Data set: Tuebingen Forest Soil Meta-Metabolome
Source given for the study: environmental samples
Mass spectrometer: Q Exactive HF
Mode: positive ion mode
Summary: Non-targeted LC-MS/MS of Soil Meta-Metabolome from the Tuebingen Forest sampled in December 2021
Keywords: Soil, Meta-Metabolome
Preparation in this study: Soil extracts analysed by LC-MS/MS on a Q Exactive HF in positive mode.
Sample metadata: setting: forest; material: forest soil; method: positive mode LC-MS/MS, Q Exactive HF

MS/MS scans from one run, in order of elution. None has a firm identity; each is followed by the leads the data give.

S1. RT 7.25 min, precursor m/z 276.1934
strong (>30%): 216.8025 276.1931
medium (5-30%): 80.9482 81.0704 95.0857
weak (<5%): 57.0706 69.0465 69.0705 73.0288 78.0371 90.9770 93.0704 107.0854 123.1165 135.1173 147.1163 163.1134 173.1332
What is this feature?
The ion is C15H27NNaO2+. This ion alone may not settle the call.

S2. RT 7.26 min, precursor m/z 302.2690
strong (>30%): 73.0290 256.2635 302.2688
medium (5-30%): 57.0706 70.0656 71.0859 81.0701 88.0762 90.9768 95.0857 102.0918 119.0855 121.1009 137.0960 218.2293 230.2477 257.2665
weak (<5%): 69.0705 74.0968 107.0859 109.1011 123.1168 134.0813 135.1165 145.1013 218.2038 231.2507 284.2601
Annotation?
C17H36NO3+; most likely C17H35NO3 as [M+H]+. No structure assigned. (p = 0.71).
Annotated peaks: m/z 57.0706 C4H9+; m/z 69.0705 C5H9+; m/z 70.0656 C4H8N+; m/z 71.0859 C5H11+; m/z 73.0290 C3H5O2+; m/z 74.0968 C4H12N+; m/z 81.0701 C6H9+; m/z 88.0762 C4H10NO+; m/z 95.0857 C7H11+; m/z 102.0918 C5H12NO+; m/z 107.0859 C8H11+; m/z 109.1011 C8H13+; m/z 119.0855 C9H11+; m/z 123.1168 C9H15+; m/z 134.0813 C5H12NO3+; m/z 135.1165 C10H15+; m/z 137.0960 C9H13O+; m/z 145.1013 C11H13+; m/z 218.2038 C16H26+•; m/z 230.2477 C14H32NO+ loss of C3H4O2; m/z 256.2635 C16H34NO+ loss of CH2O2; m/z 302.2688 C17H36NO3+ (precursor)

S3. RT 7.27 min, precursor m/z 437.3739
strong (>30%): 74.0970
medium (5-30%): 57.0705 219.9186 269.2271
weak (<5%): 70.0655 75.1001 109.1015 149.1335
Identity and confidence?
Tentative composition C26H49N2O3+. This ion alone may not settle the call. (p = 0.89).
Annotated peaks: m/z 57.0705 C4H9+; m/z 70.0655 C4H8N+; m/z 74.0970 C4H12N+; m/z 109.1015 C8H13+; m/z 149.1335 C11H17+

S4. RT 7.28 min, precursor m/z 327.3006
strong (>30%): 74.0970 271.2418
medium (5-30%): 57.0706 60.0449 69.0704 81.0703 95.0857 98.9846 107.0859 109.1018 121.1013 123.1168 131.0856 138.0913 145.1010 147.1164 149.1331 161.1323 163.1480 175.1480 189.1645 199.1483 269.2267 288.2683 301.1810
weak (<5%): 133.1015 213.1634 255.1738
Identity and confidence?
The ion is C19H39N2O2+. This scan alone may not settle the call. (p = 0.97).
Annotated peaks: m/z 57.0706 C4H9+; m/z 60.0449 C2H6NO+; m/z 69.0704 C5H9+; m/z 74.0970 C4H12N+; m/z 81.0703 C6H9+; m/z 95.0857 C7H11+; m/z 107.0859 C8H11+; m/z 109.1018 C8H13+; m/z 123.1168 C9H15+; m/z 131.0856 C10H11+; m/z 138.0913 C8H12NO+; m/z 145.1010 C11H13+; m/z 147.1164 C11H15+; m/z 149.1331 C11H17+; m/z 161.1323 C12H17+; m/z 163.1480 C12H19+; m/z 175.1480 C13H19+

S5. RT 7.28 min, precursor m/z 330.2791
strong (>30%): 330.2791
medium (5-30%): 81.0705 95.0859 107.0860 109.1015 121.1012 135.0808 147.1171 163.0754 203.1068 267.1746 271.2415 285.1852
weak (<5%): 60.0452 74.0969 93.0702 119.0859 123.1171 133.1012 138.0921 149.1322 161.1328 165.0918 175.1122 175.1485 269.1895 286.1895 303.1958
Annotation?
Tentative composition C22H36NO+. (p = 0.83).
Ranked candidates for C22H35NO [M+H]+: 0.14 CC(C=CC1=C(C)CCCC1(C)C)=CC=CC(C)CC=NCCO; 0.06 CN=C(C)C1CCC2C3CCC4=CC(O)CCC4(C)C3CCC12C; 0.05 CC=C1C(=O)CC2C3CCC4CC(NC)CCC4(C)C3CCC12C; 0.75 something else
Annotated peaks: m/z 60.0452 C2H6NO+; m/z 74.0969 C4H12N+; m/z 81.0705 C6H9+; m/z 93.0702 C7H9+; m/z 95.0859 C7H11+; m/z 107.0860 C8H11+; m/z 109.1015 C8H13+; m/z 119.0859 C9H11+; m/z 123.1171 C9H15+; m/z 135.0808 C9H11O+; m/z 138.0921 C8H12NO+; m/z 147.1171 C11H15+; m/z 149.1322 C11H17+; m/z 161.1328 C12H17+; m/z 175.1122 C12H15O+; m/z 175.1485 C13H19+; m/z 271.2415 C20H31+ loss of C2H5NO; m/z 330.2791 C22H36NO+ (precursor)

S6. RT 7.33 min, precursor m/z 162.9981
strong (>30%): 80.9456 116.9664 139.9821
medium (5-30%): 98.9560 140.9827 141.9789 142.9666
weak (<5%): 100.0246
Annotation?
Reads as inorganic or metal-containing ion. (p = 0.80)

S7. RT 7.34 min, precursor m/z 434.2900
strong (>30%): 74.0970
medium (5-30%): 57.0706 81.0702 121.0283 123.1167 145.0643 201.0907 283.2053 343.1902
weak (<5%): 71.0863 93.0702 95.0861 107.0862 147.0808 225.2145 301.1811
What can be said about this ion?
Tentative composition C25H40NO5+. (p = 0.86).
Ranked candidates for C25H36O5 [M+NH4]+: 0.12 manoalide, CC(=CCCC1=CCC(C2=CC(=O)OC2O)OC1O)CCC1=C(C)CCCC1(C)C; 0.11 CC(=CCCC(C=O)=CCC(O)C1=CC(=O)OC1O)CCC1=C(C)CCCC1(C)C; 0.77 something else
Annotated peaks: m/z 57.0706 C4H9+; m/z 71.0863 C5H11+; m/z 74.0970 C4H12N+; m/z 81.0702 C6H9+; m/z 93.0702 C7H9+; m/z 95.0861 C7H11+; m/z 107.0862 C8H11+; m/z 121.0283 C7H5O2+; m/z 123.1167 C9H15+; m/z 145.0643 C10H9O+; m/z 147.0808 C10H11O+; m/z 201.0907 C13H13O2+; m/z 283.2053 C20H27O+; m/z 301.1811 C19H25O3+

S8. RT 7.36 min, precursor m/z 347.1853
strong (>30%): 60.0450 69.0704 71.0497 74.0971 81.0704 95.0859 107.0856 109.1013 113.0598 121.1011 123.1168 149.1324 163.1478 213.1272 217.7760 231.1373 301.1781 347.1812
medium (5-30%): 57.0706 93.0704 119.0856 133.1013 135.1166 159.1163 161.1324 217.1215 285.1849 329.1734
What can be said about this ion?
Low-mass fragments fit 161.1324 C12H17+, 149.1324 C11H17+, 135.1166 C10H15+, 123.1168 C9H15+, 119.0856 C9H11+, 113.0598 C6H9O2+, 109.1013 C8H13+, 107.0856 C8H11+, 95.0859 C7H11+, 93.0704 C7H9+, 81.0704 C6H9+, 69.0704 C5H9+. No formula scored well. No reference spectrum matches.

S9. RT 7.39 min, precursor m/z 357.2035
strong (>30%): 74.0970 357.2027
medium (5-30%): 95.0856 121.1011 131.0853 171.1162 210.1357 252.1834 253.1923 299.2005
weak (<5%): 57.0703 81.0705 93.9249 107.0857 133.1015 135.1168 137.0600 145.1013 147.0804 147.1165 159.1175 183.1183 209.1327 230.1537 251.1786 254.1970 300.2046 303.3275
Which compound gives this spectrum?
The ion is C20H30NaO4+. This scan alone may not settle the call.

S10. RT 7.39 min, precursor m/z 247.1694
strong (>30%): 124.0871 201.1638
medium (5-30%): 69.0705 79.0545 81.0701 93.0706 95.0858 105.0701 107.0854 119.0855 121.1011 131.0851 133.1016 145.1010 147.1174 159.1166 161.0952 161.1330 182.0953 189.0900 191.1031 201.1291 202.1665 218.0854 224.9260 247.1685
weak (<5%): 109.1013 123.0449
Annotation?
C16H23O2+; most likely C16H22O2 as [M+H]+. No structure assigned. (p = 0.84).
Annotated peaks: m/z 69.0705 C5H9+; m/z 79.0545 C6H7+; m/z 81.0701 C6H9+; m/z 93.0706 C7H9+; m/z 95.0858 C7H11+; m/z 105.0701 C8H9+; m/z 107.0854 C8H11+; m/z 109.1013 C8H13+; m/z 119.0855 C9H11+; m/z 123.0449 C7H7O2+; m/z 131.0851 C10H11+; m/z 145.1010 C11H13+; m/z 147.1174 C11H15+; m/z 159.1166 C12H15+ loss of C4H8O2; m/z 161.1330 C12H17+ loss of C4H6O2; m/z 201.1638 C15H21+ loss of CH2O2; m/z 247.1685 C16H23O2+ (precursor)

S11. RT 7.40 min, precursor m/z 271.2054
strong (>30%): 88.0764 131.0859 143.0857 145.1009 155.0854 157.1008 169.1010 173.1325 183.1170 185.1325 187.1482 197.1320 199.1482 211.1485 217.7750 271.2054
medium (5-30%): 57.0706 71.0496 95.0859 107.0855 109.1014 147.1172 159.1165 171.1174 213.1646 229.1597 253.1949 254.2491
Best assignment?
Neutral losses: H2O to 253.1949, C3H6 to 229.1597. Low-mass fragments fit 173.1325 C13H17+, 171.1174 C13H15+, 169.1010 C13H13+, 155.0854 C12H11+, 147.1172 C11H15+, 143.0857 C11H11+, 131.0859 C10H11+, 109.1014 C8H13+, 107.0855 C8H11+, 95.0859 C7H11+, 71.0496 C4H7O+. No formula scored well. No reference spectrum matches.

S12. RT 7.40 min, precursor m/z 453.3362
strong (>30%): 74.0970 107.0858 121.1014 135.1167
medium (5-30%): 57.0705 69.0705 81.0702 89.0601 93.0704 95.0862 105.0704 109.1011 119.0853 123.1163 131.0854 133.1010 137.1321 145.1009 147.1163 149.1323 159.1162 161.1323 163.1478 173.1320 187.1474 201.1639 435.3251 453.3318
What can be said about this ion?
The ion is C30H45O3+. (p = 1.00).
Annotated peaks: m/z 57.0705 C4H9+; m/z 69.0705 C5H9+; m/z 81.0702 C6H9+; m/z 93.0704 C7H9+; m/z 95.0862 C7H11+; m/z 105.0704 C8H9+; m/z 107.0858 C8H11+; m/z 109.1011 C8H13+; m/z 119.0853 C9H11+; m/z 123.1163 C9H15+; m/z 131.0854 C10H11+; m/z 135.1167 C10H15+; m/z 137.1321 C10H17+; m/z 145.1009 C11H13+; m/z 147.1163 C11H15+; m/z 149.1323 C11H17+; m/z 159.1162 C12H15+; m/z 161.1323 C12H17+; m/z 163.1478 C12H19+; m/z 173.1320 C13H17+; m/z 187.1474 C14H19+; m/z 201.1639 C15H21+; m/z 435.3251 C30H43O2+ loss of H2O; m/z 453.3318 C30H45O3+ (precursor)

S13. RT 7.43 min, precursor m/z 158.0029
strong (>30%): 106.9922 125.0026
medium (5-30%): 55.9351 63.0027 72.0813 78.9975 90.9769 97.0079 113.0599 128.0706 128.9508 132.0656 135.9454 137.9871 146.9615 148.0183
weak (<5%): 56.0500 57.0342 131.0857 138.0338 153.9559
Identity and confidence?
No formula scored well. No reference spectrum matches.

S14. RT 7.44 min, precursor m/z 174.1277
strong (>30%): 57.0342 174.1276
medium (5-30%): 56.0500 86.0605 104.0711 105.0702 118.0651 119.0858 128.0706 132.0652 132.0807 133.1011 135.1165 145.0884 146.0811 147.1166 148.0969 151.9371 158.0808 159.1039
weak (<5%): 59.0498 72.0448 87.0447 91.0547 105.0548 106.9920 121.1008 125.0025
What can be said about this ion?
Tentative composition C12H16N+.

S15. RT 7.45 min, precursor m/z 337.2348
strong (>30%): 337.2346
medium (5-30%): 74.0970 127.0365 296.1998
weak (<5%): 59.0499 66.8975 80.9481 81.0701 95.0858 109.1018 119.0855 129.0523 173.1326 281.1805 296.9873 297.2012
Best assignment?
C18H34NaO4+; most likely C18H34O4 as [M+Na]+. No structure assigned. This ion alone may not settle the call. (p = 0.87).
Annotated peaks: m/z 59.0499 C3H7O+; m/z 81.0701 C6H9+; m/z 95.0858 C7H11+; m/z 109.1018 C8H13+; m/z 119.0855 C9H11+; m/z 127.0365 C4H8NaO3+; m/z 129.0523 C4H10NaO3+; m/z 173.1326 C13H17+; m/z 337.2346 C18H34NaO4+ (precursor)
